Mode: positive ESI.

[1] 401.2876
strong (>30%): 401.288 [C18H37N6O4+ (precursor)]
medium (5-30%): 225.171 [C11H21N4O+] 281.147 288.203 [C12H26N5O3+] 112.087 [C5H10N3+] 86.097 [C5H12N+] 384.262 [C18H34N5O4+] 271.177 [C12H23N4O3+] 215.139 [C10H19N2O3+] 197.129 [C10H17N2O2+] 183.149 [C10H19N2O+] 157.109 [C6H13N4O+] 221.137
weak (<5%): 140.082 [C6H10N3O+] 229.154 [C11H21N2O3+] 220.134 [C13H18NO2+] 210.161 [C11H20N3O+] 182.078 185.165 [C10H21N2O+] 270.193 [C12H24N5O2+] 211.144 [C11H19N2O2+] 269.121 155.119 [C8H15N2O+] 115.087 [C5H11N2O+] 189.124 [C8H17N2O3+] 281.176 175.119 [C6H15N4O2+] 242.198 [C11H24N5O+] 169.134 [C9H17N2O+] 245.186 [C12H25N2O3+] 383.188 213.125 88.076 [C4H10NO+] 159.077 [C6H11N2O3+] 140.143 [C9H18N+] 136.073
Assignment: [M+H]+ of C18H36N6O4; a weak lead is Ile-Arg-Ile, CCC(C)C(N)C(=O)NC(CCCN=C(N)N)C(=O)NC(C(=O)O)C(C)CC or something close to it. Class: Polypeptides. It comes off at 110 s.

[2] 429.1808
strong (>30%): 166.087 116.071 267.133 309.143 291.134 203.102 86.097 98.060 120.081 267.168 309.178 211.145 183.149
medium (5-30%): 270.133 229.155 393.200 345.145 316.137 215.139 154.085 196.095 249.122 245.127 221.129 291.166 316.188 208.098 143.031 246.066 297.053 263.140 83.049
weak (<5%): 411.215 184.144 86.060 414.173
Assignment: Low-mass fragments fit 120.081 C8H10N+, 116.071 C5H10NO2+, 98.060 C5H8NO+, 86.097 C5H12N+, 83.049 C5H7O+. Possible markers: 120.081 (phenylalanine immonium), 86.097 (leucine or isoleucine immonium). No confident formula. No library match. It comes off at 112 s.

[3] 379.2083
strong (>30%): 114.092 [C6H12NO+] 259.165 [C12H23N2O4+]
medium (5-30%): 217.155 [C10H21N2O3+] 295.165 [C15H23N2O4+] 86.097 [C5H12N+] 213.160 [C11H21N2O2+] 216.123 [C10H18NO4+] 150.092 [C9H12NO+]
weak (<5%): 160.097 [C7H14NO3+] 343.188 118.086 198.113 85.029 241.155
Assignment: C16H31N2O8+; most likely C16H30N2O8 as [M+H]+. No structure assigned. It comes off at 112 s.

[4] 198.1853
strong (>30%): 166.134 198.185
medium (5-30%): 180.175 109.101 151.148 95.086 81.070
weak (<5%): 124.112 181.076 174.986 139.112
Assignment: Composition C12H24NO+; not identified further. It comes off at 115 s.

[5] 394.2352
strong (>30%): 86.097 [C5H12N+] 185.165 [C10H21N2O+] 213.160 [C11H21N2O2+]
medium (5-30%): 182.082 [C9H12NO3+] 136.075 [C8H10NO+]
weak (<5%): 165.055 [C9H9O3+] 295.164 114.092
Assignment: [M+H]+ of C20H31N3O5; a weak lead is Leu-Val-Tyr, CC(C)CC(N)C(=O)NC(C(=O)NC(Cc1ccc(O)cc1)C(=O)O)C(C)C or something close to it. It comes off at 119 s.
Possible structures for C20H31N3O5 [M+H]+ (probability): Leu-Val-Tyr, CC(C)CC(N)C(=O)NC(C(=O)NC(Cc1ccc(O)cc1)C(=O)O)C(C)C, p=0.41 | Ile-Val-Tyr, CCC(C)C(N)C(=O)NC(C(=O)NC(Cc1ccc(O)cc1)C(=O)O)C(C)C, p=0.12 | not listed, p=0.47

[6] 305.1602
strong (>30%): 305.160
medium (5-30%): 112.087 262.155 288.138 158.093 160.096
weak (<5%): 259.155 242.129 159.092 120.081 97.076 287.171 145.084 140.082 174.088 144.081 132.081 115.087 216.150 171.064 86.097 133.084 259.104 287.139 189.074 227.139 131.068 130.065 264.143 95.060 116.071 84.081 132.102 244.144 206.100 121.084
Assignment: Neutral losses: HNCO to 262.155, CH2O2 to 259.155. Low-mass fragments fit 159.092 C10H11N2+, 144.081 C10H10N+, 140.082 C6H10N3O+, 132.081 C9H10N+, 120.081 C8H10N+, 115.087 C5H11N2O+, 97.076 C5H9N2+, 86.097 C5H12N+. Possible markers: 159.092 (tryptophan immonium), 120.081 (phenylalanine immonium). No confident formula. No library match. It comes off at 120 s.

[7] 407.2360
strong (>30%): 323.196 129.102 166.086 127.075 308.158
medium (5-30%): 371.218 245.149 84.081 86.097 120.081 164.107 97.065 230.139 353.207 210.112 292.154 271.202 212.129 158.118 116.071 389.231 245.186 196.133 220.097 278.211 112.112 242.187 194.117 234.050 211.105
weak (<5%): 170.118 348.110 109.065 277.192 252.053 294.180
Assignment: Low-mass fragments fit 120.081 C8H10N+, 116.071 C5H10NO2+, 112.112 C7H14N+, 86.097 C5H12N+, 84.081 C5H10N+. Possible markers: 120.081 (phenylalanine immonium), 86.097 (leucine or isoleucine immonium), 84.081 (lysine or pipecolate immonium). No confident formula. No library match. It comes off at 124 s.

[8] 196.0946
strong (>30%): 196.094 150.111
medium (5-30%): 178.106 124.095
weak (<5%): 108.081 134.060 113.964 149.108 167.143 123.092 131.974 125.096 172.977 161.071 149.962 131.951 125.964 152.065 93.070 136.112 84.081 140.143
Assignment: Composition C8H15NNaO3+; not identified further. Another ion of the same compound would help confirm this. It comes off at 124 s.

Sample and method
Species: Amycolatopsis
MS platform: Q-Exactive
Study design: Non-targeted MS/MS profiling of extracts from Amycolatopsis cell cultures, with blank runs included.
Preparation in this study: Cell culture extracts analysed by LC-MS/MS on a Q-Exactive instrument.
Material: cell culture extract
Method: Q-Exactive LC-MS/MS
Project: Amycolatopsis Extracts
